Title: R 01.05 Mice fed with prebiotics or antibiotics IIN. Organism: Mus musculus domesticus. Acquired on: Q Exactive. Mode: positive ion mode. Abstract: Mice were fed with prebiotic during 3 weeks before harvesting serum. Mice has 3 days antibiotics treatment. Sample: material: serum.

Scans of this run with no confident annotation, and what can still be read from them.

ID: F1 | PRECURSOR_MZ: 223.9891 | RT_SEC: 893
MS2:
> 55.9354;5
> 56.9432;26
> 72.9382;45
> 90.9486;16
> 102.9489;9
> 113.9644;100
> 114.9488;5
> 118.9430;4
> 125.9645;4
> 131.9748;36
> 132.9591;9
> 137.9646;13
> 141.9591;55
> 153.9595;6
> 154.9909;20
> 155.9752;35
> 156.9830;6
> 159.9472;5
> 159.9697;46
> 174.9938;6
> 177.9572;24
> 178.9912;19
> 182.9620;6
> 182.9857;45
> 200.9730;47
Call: Likely inorganic or metal-containing ion. (p = 0.80)

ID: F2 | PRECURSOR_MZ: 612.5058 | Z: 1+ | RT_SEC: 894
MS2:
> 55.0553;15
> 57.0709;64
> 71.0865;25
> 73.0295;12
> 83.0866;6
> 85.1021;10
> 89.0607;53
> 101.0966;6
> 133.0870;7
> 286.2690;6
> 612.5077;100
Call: Tentatively CCCCCCCCCCCCOCCOCCOCCOCCOCCOCCOCCOCCOCCCC or a related isomer (C32H66O9, [M+NH4]+). (p = 0.63).
Annotated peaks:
- 55.0553: C4H7+
- 57.0709: C4H9+
- 71.0865: C5H11+
- 73.0295: C3H5O2+
- 83.0866: C6H11+
- 85.1021: C6H13+
- 101.0966: C6H13O+
- 612.5077: C32H70NO9+ (precursor)
Structure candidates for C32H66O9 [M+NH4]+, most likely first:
- 63% CCCCCCCCCCCCOCCOCCOCCOCCOCCOCCOCCOCCOCCCC
- 4% CCCCCCCCCCCCCCCCOCCOCCOCCOCCOCCOCCOCCOCCO
- 33% not listed

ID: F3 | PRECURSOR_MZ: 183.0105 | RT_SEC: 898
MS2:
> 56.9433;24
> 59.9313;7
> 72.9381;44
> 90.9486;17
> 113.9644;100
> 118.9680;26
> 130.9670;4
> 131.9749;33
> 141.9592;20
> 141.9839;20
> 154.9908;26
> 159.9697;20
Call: Likely inorganic or metal-containing ion. (p = 0.80)

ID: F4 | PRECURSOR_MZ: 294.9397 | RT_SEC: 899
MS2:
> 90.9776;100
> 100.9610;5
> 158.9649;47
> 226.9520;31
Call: Likely salt cluster ion: C4O4F6Na3+. (p = 0.97)

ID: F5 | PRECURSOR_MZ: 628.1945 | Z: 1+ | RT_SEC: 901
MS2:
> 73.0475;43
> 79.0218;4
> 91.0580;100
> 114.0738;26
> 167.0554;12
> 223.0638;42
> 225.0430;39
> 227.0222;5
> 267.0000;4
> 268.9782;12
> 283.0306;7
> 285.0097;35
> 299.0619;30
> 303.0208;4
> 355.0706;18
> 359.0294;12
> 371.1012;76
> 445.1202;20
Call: Likely siloxane background ion. (p = 0.95)

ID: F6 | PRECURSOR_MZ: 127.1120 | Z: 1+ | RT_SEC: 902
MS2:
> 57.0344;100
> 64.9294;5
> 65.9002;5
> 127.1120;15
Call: Likely formula C8H14O ([M+H]+, ion C8H15O+). (p = 0.86).
Annotated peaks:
- 57.0344: C3H5O+ (C5H10 lost)
- 127.1120: C8H15O+ (precursor)

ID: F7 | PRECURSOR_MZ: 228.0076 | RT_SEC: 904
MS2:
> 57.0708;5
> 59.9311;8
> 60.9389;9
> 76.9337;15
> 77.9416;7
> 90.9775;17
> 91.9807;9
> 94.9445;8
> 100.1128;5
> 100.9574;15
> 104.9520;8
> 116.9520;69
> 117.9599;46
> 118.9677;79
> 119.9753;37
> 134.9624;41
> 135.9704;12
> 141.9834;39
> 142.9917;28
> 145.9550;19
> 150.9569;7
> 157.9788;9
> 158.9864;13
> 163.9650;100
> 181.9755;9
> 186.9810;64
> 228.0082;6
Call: Likely inorganic or metal-containing ion. (p = 0.80)

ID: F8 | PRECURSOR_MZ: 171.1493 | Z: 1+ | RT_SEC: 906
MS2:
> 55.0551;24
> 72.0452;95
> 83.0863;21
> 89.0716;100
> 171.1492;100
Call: Likely formula C9H18N2O ([M+H]+, ion C9H19N2O+). (p = 0.90).
Annotated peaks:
- 55.0551: C4H7+
- 72.0452: C3H6NO+ (C6H13N lost)
- 83.0863: C6H11+ (C3H8N2O lost)
- 89.0716: C3H9N2O+ (C6H10 lost)
- 171.1492: C9H19N2O+ (precursor)
Structure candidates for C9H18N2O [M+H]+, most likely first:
- 28% 3-Cyclohexyl-1,1-dimethylurea, CN(C)C(=O)NC1CCCCC1
- 72% not listed

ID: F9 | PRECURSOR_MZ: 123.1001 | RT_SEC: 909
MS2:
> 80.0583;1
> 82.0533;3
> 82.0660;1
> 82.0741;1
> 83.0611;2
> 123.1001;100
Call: No formula scored well. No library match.

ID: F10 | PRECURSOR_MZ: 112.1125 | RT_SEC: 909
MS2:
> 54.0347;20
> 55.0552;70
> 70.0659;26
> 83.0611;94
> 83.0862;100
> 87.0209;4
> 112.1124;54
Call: Ion formula probably C7H14N+. (p = 0.62).
Annotated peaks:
- 54.0347: C3H4N+ (C4H10 lost)
- 55.0552: C4H7+ (C3H7N lost)
- 70.0659: C4H8N+ (C3H6 lost)
- 83.0862: C6H11+ (CH3N lost)
- 112.1124: C7H14N+ (precursor)

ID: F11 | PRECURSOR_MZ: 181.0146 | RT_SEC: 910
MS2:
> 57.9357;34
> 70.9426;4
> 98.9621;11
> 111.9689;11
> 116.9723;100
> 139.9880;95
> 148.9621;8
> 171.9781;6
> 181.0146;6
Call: Likely inorganic or metal-containing ion. (p = 0.80)

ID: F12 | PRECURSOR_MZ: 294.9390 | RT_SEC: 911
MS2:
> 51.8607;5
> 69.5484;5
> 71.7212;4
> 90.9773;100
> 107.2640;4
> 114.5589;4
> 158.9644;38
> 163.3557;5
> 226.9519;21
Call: Likely inorganic or metal-containing ion. (p = 0.80)

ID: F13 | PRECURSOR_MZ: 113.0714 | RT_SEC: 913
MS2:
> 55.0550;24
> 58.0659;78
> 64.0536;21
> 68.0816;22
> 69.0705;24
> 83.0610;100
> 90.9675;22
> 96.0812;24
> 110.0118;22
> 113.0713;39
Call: Ion formula probably C5H9N2O+. This scan alone may not settle the call. (p = 0.84).
Annotated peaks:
- 55.0550: C4H7+ (CH2N2O lost)
- 58.0659: C3H8N+ (C2HNO lost)
- 83.0610: C4H7N2+ (CH2O lost)
- 113.0713: C5H9N2O+ (precursor)

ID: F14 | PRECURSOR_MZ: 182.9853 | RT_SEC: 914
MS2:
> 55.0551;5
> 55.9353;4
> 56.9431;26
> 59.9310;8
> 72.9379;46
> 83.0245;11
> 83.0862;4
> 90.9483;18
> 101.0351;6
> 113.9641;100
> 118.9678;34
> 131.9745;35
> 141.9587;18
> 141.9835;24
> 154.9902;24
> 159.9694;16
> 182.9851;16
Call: Likely inorganic or metal-containing ion. (p = 0.80)

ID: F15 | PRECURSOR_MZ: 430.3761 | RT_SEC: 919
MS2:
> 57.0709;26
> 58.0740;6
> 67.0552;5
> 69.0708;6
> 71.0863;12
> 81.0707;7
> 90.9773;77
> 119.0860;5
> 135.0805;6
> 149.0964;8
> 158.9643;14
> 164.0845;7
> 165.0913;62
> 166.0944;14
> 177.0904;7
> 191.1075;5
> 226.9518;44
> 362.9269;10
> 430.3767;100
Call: Ion formula probably C29H49O2+. The selected precursor is its M+1 isotope peak.

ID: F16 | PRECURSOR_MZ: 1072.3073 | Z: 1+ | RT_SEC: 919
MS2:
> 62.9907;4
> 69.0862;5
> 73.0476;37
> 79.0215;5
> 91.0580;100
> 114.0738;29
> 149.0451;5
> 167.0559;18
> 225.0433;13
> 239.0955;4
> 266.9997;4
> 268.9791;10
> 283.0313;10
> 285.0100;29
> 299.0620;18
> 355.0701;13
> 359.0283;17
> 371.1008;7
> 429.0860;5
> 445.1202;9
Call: Likely siloxane background ion. (p = 0.95)

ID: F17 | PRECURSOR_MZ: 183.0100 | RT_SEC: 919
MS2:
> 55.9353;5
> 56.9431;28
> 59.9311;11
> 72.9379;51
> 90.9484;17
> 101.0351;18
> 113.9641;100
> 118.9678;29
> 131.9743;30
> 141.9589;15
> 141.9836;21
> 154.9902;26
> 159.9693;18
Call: Likely inorganic or metal-containing ion. (p = 0.80)

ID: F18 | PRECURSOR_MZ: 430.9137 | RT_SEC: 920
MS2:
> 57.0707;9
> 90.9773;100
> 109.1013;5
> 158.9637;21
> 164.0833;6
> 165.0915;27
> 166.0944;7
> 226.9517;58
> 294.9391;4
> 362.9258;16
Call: Likely inorganic or metal-containing ion. (p = 0.80)

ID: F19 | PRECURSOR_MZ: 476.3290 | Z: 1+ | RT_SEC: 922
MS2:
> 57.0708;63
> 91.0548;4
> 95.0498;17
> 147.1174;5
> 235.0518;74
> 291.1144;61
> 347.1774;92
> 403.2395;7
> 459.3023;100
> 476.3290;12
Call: [M+NH4]+ of C28H43O3P; best candidate, uncertain: bis(2,4-ditert-butylphenyl) hydrogen phosphite, CC(C)(C)c1ccc(OP(O)Oc2ccc(C(C)(C)C)cc2C(C)(C)C)c(C(C)(C)C)c1. (p = 0.54).
Annotated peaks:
- 57.0708: C4H9+
- 91.0548: C7H7+
- 147.1174: C11H15+
- 235.0518: C12H12O3P+
- 291.1144: C16H20O3P+
- 347.1774: C20H28O3P+
- 403.2395: C24H36O3P+ (C4H11N lost)
- 459.3023: C28H44O3P+ (NH3 lost)
- 476.3290: C28H47NO3P+ (precursor)
Structure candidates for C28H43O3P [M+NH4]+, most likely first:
- 54% bis(2,4-ditert-butylphenyl) hydrogen phosphite, CC(C)(C)c1ccc(OP(O)Oc2ccc(C(C)(C)C)cc2C(C)(C)C)c(C(C)(C)C)c1
- 46% not listed
